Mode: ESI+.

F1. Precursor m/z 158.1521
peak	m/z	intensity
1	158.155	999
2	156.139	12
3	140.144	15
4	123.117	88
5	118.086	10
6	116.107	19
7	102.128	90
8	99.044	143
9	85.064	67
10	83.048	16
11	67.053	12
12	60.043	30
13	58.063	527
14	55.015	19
Ion formula C9H20NO+; adduct and structure open. A better scan would help confirm this. Observed at 11.2 min.

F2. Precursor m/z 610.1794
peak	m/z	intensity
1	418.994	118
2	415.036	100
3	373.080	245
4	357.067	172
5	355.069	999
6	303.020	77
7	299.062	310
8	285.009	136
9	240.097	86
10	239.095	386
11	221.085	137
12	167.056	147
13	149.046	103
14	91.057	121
Likely siloxane background ion. Observed at 11.5 min.

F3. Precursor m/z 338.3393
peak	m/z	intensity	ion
1	135.117	242	C10H15+
2	121.102	261	C9H13+
3	114.092	240	C6H12NO+
4	100.076	254	C5H10NO+
5	97.101	664	C7H13+
6	97.065	234	C6H9O+
7	95.086	426	C7H11+
8	85.101	253	C6H13+
9	83.085	912	C6H11+
10	81.069	536	C6H9+
11	71.084	495
12	69.069	999
13	57.068	887
14	55.052	613
Ion formula C22H44NO+; adduct and structure open. Observed at 10.7 min.

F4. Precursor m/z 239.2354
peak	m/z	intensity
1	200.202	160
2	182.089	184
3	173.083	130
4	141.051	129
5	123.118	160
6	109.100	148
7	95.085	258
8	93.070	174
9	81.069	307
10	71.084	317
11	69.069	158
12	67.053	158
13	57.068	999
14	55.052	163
Ion formula C16H31O+; adduct and structure open. Some main peaks are unassigned, so the spectrum may be mixed. Observed at 10.0 min.

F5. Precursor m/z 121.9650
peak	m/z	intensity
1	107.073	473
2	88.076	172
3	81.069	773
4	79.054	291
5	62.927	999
No confident match or formula. Observed at 12.0 min.

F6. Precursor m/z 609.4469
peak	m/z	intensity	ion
1	609.452	254	precursor
2	334.246	217
3	333.242	999	C21H33O3+
4	259.206	488	C18H27O+
5	241.196	327	C18H25+
6	175.149	320	C13H19+
7	173.133	236	C13H17+
8	161.133	417	C12H17+
9	159.117	193	C12H15+
10	135.118	189	C10H15+
11	133.102	219	C10H13+
12	119.086	208	C9H11+
13	91.054	204	C7H7+
14	81.069	228	C6H9+
Tentative composition C39H61O5+. Observed at 10.7 min.

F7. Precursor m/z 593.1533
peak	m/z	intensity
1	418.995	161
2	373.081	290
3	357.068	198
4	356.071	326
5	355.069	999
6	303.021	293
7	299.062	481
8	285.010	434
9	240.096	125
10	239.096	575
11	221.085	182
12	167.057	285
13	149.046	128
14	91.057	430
Likely siloxane background ion. Observed at 11.6 min.

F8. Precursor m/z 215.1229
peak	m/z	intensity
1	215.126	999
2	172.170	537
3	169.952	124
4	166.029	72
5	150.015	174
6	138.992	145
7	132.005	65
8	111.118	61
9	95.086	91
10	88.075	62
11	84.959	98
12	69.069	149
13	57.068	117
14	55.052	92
Tentative composition C9H20NaO4+. Observed at 10.1 min.

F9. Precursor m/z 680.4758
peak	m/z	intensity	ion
1	665.463	42
2	664.461	183
3	663.457	467	C42H64O4P+ (loss of NH3)
4	609.399	79
5	608.397	369
6	607.393	999	C38H56O4P+ (loss of C4H11N)
7	553.336	53
8	552.333	259
9	551.329	840	C34H48O4P+
10	496.269	87
11	495.266	287	C30H40O4P+
12	439.203	22
13	57.068	15
[M+NH4]+ of C42H63O4P, probably Tris(2,4-di-tert-butylphenyl)phosphate, CC(C)(C)c1ccc(OP(=O)(Oc2ccc(C(C)(C)C)cc2C(C)(C)C)Oc2ccc(C(C)(C)C)cc2C(C)(C)C)c(C(C)(C)C)c1. Likely class: Organic phosphoric acids and derivatives. Observed at 12.0 min.
Possible structures for C42H63O4P [M+NH4]+ (probability): Tris(2,4-di-tert-butylphenyl)phosphate, CC(C)(C)c1ccc(OP(=O)(Oc2ccc(C(C)(C)C)cc2C(C)(C)C)Oc2ccc(C(C)(C)C)cc2C(C)(C)C)c(C(C)(C)C)c1 80%; none of these 20%

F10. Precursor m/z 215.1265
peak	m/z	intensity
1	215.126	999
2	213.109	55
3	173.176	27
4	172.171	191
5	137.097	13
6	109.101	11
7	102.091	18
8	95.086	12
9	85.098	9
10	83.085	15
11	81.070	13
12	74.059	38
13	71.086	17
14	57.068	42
Tentative composition C11H19O4+. The call may need more than this one scan. Observed at 11.8 min.

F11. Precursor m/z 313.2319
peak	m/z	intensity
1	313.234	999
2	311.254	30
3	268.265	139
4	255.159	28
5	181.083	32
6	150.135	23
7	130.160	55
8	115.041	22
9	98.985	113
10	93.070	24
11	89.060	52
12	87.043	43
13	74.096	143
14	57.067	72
Small ions: 130.160 C8H20N+, 93.070 C7H9+, 89.060 C4H9O2+, 87.043 C4H7O2+, 74.096 C4H12N+. Commonly read as 89.060 (polyethylene glycol unit), though other structures fit. Observed at 12.8 min.

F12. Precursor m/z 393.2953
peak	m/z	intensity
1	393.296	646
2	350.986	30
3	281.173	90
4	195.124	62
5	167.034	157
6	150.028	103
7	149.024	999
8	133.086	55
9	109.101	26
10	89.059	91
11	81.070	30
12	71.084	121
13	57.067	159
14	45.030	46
Ion C22H42NaO4+, likely [M+Na]+ of C22H42O4; structure open. Observed at 10.7 min.

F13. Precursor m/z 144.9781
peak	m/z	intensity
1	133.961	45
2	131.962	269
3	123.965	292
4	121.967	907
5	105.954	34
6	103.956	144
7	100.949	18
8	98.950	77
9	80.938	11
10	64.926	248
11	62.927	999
Likely inorganic or metal-containing ion. Observed at 12.5 min.

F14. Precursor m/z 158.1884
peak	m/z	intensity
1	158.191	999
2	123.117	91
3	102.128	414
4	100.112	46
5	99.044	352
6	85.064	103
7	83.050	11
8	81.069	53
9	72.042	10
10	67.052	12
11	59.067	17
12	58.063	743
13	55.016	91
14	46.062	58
Ion formula C10H24N+; adduct and structure open. Observed at 12.3 min.

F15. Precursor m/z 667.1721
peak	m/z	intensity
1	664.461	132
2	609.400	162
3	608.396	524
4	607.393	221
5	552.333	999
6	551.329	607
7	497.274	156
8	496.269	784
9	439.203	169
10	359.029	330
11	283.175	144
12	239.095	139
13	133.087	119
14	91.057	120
Likely siloxane background ion. A better scan would help confirm this. Observed at 11.9 min.

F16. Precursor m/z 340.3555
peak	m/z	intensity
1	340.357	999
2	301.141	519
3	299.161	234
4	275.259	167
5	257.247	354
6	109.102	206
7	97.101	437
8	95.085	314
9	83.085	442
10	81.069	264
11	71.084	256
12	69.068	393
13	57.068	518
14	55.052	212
Tentative composition C22H46NO+. A better scan would help confirm this. Observed at 11.0 min.

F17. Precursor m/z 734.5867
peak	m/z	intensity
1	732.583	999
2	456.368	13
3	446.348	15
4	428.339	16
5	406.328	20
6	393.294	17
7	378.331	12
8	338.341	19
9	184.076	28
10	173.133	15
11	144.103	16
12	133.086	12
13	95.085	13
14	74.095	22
Tentative formulas, best first: C44H80NO7+ (score 0.30, explains 95%). Observed at 10.7 min.

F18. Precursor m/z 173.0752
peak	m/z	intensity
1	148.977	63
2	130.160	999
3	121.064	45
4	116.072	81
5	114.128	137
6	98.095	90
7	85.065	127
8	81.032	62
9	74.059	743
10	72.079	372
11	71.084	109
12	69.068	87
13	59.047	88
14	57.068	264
Small ions: 98.095 C6H12N+. Observed at 12.8 min.

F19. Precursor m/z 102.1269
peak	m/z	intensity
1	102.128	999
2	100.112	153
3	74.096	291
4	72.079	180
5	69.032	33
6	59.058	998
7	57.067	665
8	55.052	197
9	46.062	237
Ion formula C6H16N+; adduct and structure open. A better scan would help confirm this. Some main peaks are unassigned, so the spectrum may be mixed. Observed at 12.4 min.

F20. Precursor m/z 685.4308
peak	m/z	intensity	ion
1	685.441	999	precursor
2	683.588	9
3	665.466	67
4	609.400	134	C36H59NaO4P+ (loss of C6H4)
5	554.341	19
6	552.333	107
7	551.331	18
8	496.269	58
9	359.026	10
10	355.071	7
11	239.096	9
12	177.113	17
13	133.086	28
14	89.060	23
[M+Na]+ of C42H63O4P, probably Tris(2,4-di-tert-butylphenyl)phosphate, CC(C)(C)c1ccc(OP(=O)(Oc2ccc(C(C)(C)C)cc2C(C)(C)C)Oc2ccc(C(C)(C)C)cc2C(C)(C)C)c(C(C)(C)C)c1. Likely class: Organic phosphoric acids and derivatives. Another ion of the same compound would help confirm this. Observed at 12.0 min.

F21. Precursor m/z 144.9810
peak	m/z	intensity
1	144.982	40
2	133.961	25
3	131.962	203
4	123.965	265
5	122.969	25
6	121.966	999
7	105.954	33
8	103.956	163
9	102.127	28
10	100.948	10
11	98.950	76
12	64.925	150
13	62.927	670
Likely inorganic or metal-containing ion. Observed at 11.7 min.

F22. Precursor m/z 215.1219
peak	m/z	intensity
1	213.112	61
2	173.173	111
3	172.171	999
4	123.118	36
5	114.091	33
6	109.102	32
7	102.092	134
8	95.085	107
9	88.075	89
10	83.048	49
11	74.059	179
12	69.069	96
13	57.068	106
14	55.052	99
Small ions: 88.075 C4H10NO+, 74.059 C3H8NO+, 69.069 C5H9+. Observed at 11.3 min.

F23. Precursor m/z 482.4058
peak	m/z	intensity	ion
1	283.175	486	C12H27O7+
2	239.149	102	C10H23O6+
3	215.127	172	C11H19O4+
4	195.123	89	C8H19O5+
5	177.113	372
6	151.097	49	C6H15O4+
7	133.087	999
8	107.070	134	C4H11O3+
9	89.059	983
10	74.096	89
11	71.085	76	C5H11+
12	57.067	68
13	46.062	83
14	45.030	391
[M+NH4]+ of C25H52O7; a weak lead is CCCCCCCCCCCCCOCCOCCOCCOCCOCCOCCO or something close to it. Likely class: Organooxygen compounds. Observed at 12.7 min.
Possible structures for C25H52O7 [M+NH4]+ (probability): CCCCCCCCCCCCCOCCOCCOCCOCCOCCOCCO 40%; none of these 60%

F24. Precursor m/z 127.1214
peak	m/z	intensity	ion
1	127.123	285	precursor
2	125.070	45
3	112.099	38
4	108.081	52
5	99.093	81	C5H11N2+ (loss of C2H4)
6	88.074	49
7	86.097	53	C5H12N+ (loss of C2H3N)
8	85.075	151	C4H9N2+ (loss of C3H6)
9	82.065	60	C5H8N+ (loss of C2H7N)
10	72.080	999	C4H10N+ (loss of C3H5N)
11	69.069	201	C5H9+ (loss of C2H6N2)
12	60.041	112
13	55.052	534
14	46.063	122
Ion C7H15N2+, likely [M+H]+ of C7H14N2; structure open. Observed at 11.7 min.

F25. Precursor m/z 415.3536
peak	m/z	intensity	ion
1	413.322	275
2	205.123	67	C13H17O2+
3	191.107	294	C12H15O2+
4	177.092	74	C11H13O2+
5	165.091	33
6	152.079	88
7	151.076	999	C9H11O2+
8	119.086	82	C9H11+
9	111.117	28
10	97.102	35
11	95.085	34
12	83.085	44	C6H11+
13	69.068	39
14	57.068	53
Tentative composition C28H47O2+. Likely class: Prenol lipids. Observed at 10.3 min.
Possible structures for C28H46O2 [M+H]+ (probability): CC(C)=CCCC(C)CCCC(C)CCCC1(C)CCc2cc(O)c(C)c(C)c2O1 28%; CC(C)=CCCC(C)CCCC(C)CCCC1(C)CCc2c(C)c(O)cc(C)c2O1 13%; none of these 59%

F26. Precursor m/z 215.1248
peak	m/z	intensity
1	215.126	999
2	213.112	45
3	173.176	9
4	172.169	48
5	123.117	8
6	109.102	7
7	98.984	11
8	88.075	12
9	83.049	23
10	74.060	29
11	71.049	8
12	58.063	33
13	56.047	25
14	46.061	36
Not annotated. Observed at 12.8 min.

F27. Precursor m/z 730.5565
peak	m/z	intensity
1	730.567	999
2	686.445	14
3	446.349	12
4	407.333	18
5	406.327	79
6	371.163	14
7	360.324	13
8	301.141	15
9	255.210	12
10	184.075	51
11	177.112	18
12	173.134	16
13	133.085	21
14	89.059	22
Small ions: 89.059 C4H9O2+. Commonly read as 89.059 (polyethylene glycol unit), though other structures fit. Observed at 10.3 min.

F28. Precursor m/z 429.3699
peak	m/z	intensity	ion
1	427.304	162
2	205.124	161	C13H17O2+
3	191.107	155	C12H15O2+
4	177.091	139	C11H13O2+
5	165.092	999	C10H13O2+
6	163.113	134	C11H15O+
7	147.066	157
8	139.112	180	C9H15O+
9	129.056	267
10	101.060	234	C5H9O2+
11	95.086	236	C7H11+
12	85.101	162	C6H13+
13	71.085	220	C5H11+
14	57.067	336
Tentative composition C29H49O2+. Observed at 11.3 min.
Possible structures for C29H48O2 [M+H]+ (probability): CC(=CCCC1(C)CCc2c(C)c(O)c(C)c(C)c2O1)CCCC(C)CCCC(C)C 29%; C=C(C)C(CCC(C)CCCC(C)C)CCC1(C)CCc2c(C)c(O)c(C)c(C)c2O1 6%; none of these 65%

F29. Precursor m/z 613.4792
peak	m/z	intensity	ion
1	613.485	579	precursor
2	337.274	277	C21H37O3+
3	336.261	234
4	335.257	999	C21H35O3+
5	333.241	259	C21H33O3+
6	261.222	464	C18H29O+
7	259.207	333	C18H27O+
8	177.114	175
9	135.118	211	C10H15+
10	133.086	442
11	109.101	220	C8H13+
12	95.085	249	C7H11+
13	89.060	290
14	81.069	371	C6H9+
Ion C39H65O5+, likely [M+H]+ of C39H64O5; structure open. Likely class: Glycerolipids. Observed at 11.0 min.

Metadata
Source: Taonia atomaria
MS platform: LCMS-qTOF
Preparation in this study: Algal surface extracted for 5 s in methanol; analysed by LC-qTOF mass spectrometry.
Run details: extract: methanol, 5 s surface dip; material: algal surface extract
Project: Taonia atomaria EMPREINTES project
Accession: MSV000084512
